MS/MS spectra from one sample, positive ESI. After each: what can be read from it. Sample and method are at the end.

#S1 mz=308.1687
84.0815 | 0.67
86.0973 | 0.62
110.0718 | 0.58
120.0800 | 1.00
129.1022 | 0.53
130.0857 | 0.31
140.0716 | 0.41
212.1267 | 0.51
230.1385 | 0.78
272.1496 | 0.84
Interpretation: Best ion formula, uncertain: C13H26NO7+. tR 178 s.
Assigned peaks: 272.1496 C13H22NO5+ loss of 2 H2O; 230.1385 C11H20NO4+ loss of C2H6O3; 212.1267 C11H18NO3+ loss of C2H8O4; 130.0857 C6H12NO2+ loss of C7H14O5; 84.0815 C5H10N+

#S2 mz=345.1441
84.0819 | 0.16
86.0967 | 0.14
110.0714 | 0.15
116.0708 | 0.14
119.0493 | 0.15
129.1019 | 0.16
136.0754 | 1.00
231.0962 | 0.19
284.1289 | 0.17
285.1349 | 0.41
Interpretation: Tentatively Tyr-Tyr, NC(Cc1ccc(O)cc1)C(=O)NC(Cc1ccc(O)cc1)C(=O)O or a related isomer (C18H20N2O5, [M+H]+). tR 176 s.
Ranked candidates for C18H20N2O5 [M+H]+: Tyr-Tyr, NC(Cc1ccc(O)cc1)C(=O)NC(Cc1ccc(O)cc1)C(=O)O 0.40; something else 0.60
Assigned peaks: 285.1349 C17H19NO3+•; 284.1289 C17H18NO3+ loss of CH3NO2; 231.0962 C9H15N2O5+ loss of C9H6; 136.0754 C8H10NO+; 129.1019 C6H13N2O+; 119.0493 C8H7O+; 116.0708 C5H10NO2+; 86.0967 C5H12N+

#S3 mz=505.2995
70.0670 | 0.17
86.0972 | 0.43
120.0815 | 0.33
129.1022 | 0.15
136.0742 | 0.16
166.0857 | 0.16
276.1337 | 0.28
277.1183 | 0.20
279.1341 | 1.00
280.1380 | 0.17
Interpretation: Low-mass fragments fit 129.1022 C6H13N2O+, 86.0972 C5H12N+. Commonly read as 86.0972 (leucine or isoleucine immonium), though other structures fit. tR 224 s.

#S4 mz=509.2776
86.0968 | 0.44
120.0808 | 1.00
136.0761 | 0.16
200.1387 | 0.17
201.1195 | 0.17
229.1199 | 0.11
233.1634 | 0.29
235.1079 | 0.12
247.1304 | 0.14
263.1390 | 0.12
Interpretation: Low-mass fragments fit 136.0761 C8H10NO+, 86.0968 C5H12N+. Commonly read as 136.0761 (tyrosine immonium), 86.0968 (leucine or isoleucine immonium), though other structures fit. tR 253 s.

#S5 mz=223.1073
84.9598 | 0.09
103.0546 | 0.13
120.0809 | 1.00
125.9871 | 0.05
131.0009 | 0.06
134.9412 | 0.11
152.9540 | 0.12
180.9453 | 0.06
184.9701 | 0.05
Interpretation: Tentatively Glycyl-phenylalanine, NCC(=O)NC(Cc1ccccc1)C(=O)O or a related isomer (C11H14N2O3, [M+H]+). Class: Carboxylic acids and derivatives. tR 145 s.
Ranked candidates for C11H14N2O3 [M+H]+: Glycyl-phenylalanine, NCC(=O)NC(Cc1ccccc1)C(=O)O 0.55; something else 0.45
Assigned peaks: 103.0546 C8H7+ loss of C3H8N2O3

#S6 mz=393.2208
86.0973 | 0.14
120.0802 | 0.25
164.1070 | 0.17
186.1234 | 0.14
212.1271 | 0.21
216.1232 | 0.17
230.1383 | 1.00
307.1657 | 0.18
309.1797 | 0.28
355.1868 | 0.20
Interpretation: Low-mass fragments fit 164.1070 C10H14NO+. tR 178 s.

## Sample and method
Source: Mus musculus
Acquired on: maXis
Preparation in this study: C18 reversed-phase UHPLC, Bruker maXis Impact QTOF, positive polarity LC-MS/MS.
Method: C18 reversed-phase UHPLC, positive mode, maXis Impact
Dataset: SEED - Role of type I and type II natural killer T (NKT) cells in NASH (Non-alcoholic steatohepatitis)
